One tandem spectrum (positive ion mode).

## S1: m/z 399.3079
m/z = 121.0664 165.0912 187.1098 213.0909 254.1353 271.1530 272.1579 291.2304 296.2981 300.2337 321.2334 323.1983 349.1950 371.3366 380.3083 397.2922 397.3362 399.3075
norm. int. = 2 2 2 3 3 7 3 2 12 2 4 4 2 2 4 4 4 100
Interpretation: Ion formula C21H44NaO5+; adduct and structure open. This ion alone may not settle the call. It comes off at 6.7 min.

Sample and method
Sample origin: Cyanobacteria
Mass spectrometer: maXis
Title: Cyanobacteria Plate 32 33 34
